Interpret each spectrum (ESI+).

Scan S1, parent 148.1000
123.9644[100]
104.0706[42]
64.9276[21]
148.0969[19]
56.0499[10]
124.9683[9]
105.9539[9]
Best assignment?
Not annotated. Retention time: 6.2 min.

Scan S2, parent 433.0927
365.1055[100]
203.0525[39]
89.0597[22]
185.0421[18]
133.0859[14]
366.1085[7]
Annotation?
Low-mass fragments fit 89.0597 C4H9O2+. Formula candidates: C19H22NaO8S+, score 0.39; C21H21O8S+, score 0.10. Retention time: 7.4 min.

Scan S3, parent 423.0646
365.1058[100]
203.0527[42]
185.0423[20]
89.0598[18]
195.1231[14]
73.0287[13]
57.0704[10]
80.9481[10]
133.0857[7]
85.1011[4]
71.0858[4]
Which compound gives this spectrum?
Low-mass fragments fit 89.0598 C4H9O2+, 73.0287 C3H5O2+, 57.0704 C4H9+. Retention time: 5.4 min.

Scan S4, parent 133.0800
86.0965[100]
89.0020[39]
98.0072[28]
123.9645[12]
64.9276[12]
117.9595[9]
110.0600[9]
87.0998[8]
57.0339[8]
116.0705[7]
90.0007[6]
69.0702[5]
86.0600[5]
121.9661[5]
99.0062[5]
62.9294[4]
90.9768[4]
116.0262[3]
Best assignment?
Low-mass fragments fit 86.0965 C5H12N+, 69.0702 C5H9+. Retention time: 8.2 min.

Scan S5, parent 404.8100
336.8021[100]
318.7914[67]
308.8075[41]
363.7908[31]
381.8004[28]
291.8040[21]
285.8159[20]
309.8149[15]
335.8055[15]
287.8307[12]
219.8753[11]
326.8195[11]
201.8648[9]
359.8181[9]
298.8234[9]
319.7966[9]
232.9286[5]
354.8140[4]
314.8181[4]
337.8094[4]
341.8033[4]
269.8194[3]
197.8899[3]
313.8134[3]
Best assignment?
Likely inorganic or metal-containing ion. (p = 0.80). Retention time: 8.3 min.

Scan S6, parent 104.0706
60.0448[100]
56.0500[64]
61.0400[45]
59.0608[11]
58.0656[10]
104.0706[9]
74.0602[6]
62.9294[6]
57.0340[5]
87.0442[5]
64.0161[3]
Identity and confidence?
C4H10NO2+; most likely C4H9NO2 as [M+H]+. No structure assigned. (p = 0.78). Retention time: 5.7 min.
Peaks:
56.0500 C3H6N+ (CH4O2 lost)
57.0340 C3H5O+ (CH5NO lost)
58.0656 C3H8N+ (CH2O2 lost)
60.0448 C2H6NO+ (C2H4O lost)
74.0602 C3H8NO+ (CH2O lost)
87.0442 C4H7O2+ (NH3 lost)
104.0706 C4H10NO2+ precursor

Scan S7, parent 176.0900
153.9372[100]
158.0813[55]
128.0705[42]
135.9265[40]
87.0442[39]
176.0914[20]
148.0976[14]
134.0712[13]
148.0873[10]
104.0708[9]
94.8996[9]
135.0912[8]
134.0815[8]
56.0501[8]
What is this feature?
Low-mass fragments fit 158.0813 C7H12NO3+, 134.0815 C5H12NO3+, 104.0708 C4H10NO2+, 87.0442 C4H7O2+. Retention time: 6.5 min.

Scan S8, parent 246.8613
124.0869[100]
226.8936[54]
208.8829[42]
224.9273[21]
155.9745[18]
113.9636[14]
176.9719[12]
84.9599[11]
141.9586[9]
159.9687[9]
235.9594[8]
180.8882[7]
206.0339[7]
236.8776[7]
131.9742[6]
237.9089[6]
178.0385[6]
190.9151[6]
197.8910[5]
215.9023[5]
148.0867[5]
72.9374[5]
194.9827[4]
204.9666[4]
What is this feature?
Likely inorganic or metal-containing ion. (p = 0.80). Retention time: 8.4 min.

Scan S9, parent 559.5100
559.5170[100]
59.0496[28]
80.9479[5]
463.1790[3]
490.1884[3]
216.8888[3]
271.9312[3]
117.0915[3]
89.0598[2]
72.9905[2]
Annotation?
Low-mass fragments fit 117.0915 C6H13O2+, 89.0598 C4H9O2+, 59.0496 C3H7O+. Formula candidates: C37H67O3+, score 0.31. Retention time: 5.8 min.

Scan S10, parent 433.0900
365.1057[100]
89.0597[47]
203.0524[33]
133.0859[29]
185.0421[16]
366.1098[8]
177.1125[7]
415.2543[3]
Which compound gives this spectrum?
Low-mass fragments fit 89.0597 C4H9O2+. Retention time: 6.7 min.

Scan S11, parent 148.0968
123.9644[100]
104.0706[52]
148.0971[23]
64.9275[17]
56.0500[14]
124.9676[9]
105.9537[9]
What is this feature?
Ion formula probably C6H14NO3+. Retention time: 6.4 min.

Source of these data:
Source given for the study: environmental samples
Instrument: Q Exactive
Preparation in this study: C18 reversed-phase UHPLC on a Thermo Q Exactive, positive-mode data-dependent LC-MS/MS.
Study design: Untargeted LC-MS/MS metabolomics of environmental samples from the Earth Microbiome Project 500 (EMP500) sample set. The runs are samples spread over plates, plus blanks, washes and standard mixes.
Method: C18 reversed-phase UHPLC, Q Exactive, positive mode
Study: EMP 500 Metabolomics
MassIVE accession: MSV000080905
